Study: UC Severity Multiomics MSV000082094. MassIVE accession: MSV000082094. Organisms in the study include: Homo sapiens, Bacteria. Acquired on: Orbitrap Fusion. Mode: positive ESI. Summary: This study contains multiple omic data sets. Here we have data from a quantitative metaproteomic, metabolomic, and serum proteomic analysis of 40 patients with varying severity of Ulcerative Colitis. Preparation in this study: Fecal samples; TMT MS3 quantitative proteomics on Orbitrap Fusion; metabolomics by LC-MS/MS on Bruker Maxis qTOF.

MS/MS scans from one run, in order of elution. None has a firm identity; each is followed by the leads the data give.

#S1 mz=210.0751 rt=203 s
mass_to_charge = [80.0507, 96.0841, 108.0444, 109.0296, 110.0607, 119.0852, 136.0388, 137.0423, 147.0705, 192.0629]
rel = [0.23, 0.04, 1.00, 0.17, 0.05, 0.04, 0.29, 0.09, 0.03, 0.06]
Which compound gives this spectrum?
Formula candidates: C10H12NO4+ (score 0.92, explains 45%). Top candidate: [M+H]+ of C10H11NO4. Assuming C10H12NO4+: fragment formulas: 136.0388 C7H6NO2+, 110.0607 C6H8NO+, 108.0444 C6H6NO+. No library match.

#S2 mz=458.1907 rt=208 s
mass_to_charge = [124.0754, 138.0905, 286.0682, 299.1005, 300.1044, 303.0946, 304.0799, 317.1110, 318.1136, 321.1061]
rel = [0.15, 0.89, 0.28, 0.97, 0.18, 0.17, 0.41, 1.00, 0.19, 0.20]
ann = ["C7H10NO+", "C8H12NO+", "C15H12NO5+ loss of C8H16N2O2", "C16H15N2O4+ loss of C7H13NO3", "", "C15H15N2O5+ loss of C8H13NO2", "C15H14NO6+ loss of C8H14N2O", "C16H17N2O5+ loss of C7H11NO2", "", "C15H17N2O6+ loss of C8H11NO"]
Which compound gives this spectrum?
Best ion formula, uncertain: C23H28N3O7+.

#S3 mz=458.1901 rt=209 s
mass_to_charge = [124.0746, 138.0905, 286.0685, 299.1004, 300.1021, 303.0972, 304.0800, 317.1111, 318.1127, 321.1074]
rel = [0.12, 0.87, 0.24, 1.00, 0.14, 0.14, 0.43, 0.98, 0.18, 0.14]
ann = ["C7H10NO+", "C8H12NO+", "C15H12NO5+ loss of C8H16N2O2", "C16H15N2O4+ loss of C7H13NO3", "", "C15H15N2O5+ loss of C8H13NO2", "C15H14NO6+ loss of C8H14N2O", "C16H17N2O5+ loss of C7H11NO2", "", "C15H17N2O6+ loss of C8H11NO"]
Best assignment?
Best ion formula, uncertain: C23H28N3O7+.

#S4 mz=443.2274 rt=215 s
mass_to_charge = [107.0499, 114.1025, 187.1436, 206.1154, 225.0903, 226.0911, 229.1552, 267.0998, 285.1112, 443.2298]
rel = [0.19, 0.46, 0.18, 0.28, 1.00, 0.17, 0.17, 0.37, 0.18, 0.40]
ann = ["C7H7O+", "C5H12N3+", "C9H19N2O2+", "", "C15H13O2+", "", "C11H21N2O3+", "C17H15O3+ loss of C6H16N4O2", "C17H17O4+ loss of C6H14N4O", "precursor"]
What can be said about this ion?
Ion C23H31N4O5+, likely [M+H]+ of C23H30N4O5; structure open. This scan alone may not settle the call.

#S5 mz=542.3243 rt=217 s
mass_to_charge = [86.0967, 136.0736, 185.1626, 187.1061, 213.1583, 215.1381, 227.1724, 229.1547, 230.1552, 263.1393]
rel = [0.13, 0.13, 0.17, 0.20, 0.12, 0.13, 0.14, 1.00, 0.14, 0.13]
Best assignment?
Fragments with one fitting formula: 86.0967 C5H12N+. No confident formula. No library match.

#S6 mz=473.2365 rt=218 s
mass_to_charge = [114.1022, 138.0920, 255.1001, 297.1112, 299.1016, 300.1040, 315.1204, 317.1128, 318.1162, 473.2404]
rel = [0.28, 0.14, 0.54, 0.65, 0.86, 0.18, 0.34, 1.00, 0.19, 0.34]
ann = ["C5H12N3+", "C8H12NO+", "C16H15O3+", "C18H17O4+ loss of C6H16N4O2", "C16H15N2O4+ loss of C8H18N2O2", "", "C18H19O5+ loss of C6H14N4O", "C16H17N2O5+ loss of C8H16N2O", "", "precursor"]
Best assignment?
Best ion formula, uncertain: C24H33N4O6+. This spectrum alone may not be enough to confirm it.
Ranked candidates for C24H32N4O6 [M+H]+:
CC(C)C(NC(=O)C1CCCN1C(=O)C(Cc1ccccc1)NC(=O)C1CCC(=O)N1)C(=O)O (in silico), p=0.11
none of these, p=0.89

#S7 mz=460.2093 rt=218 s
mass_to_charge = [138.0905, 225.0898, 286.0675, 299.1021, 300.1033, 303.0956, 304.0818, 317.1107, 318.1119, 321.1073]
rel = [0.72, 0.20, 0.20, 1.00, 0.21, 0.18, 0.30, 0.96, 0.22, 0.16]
ann = ["C8H12NO+", "C15H13O2+", "C10H12N3O7+ loss of C13H18", "C16H15N2O4+ loss of C7H15NO3", "", "C15H15N2O5+ loss of C8H15NO2", "C15H14NO6+ loss of C8H16N2O", "C16H17N2O5+ loss of C7H13NO2", "", "C15H17N2O6+ loss of C8H13NO"]
Best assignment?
Best ion formula, uncertain: C23H30N3O7+. This scan alone may not settle the call.

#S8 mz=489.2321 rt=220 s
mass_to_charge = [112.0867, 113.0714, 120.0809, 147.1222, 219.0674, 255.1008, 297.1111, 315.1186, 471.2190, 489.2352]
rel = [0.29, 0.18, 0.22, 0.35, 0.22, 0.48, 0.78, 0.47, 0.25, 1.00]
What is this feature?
Fragments with one fitting formula: 147.1222 C5H15N4O+, 120.0809 C8H10N+, 113.0714 C5H9N2O+. Formula candidates: C24H33N4O7+ (score 0.17, explains 84%). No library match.
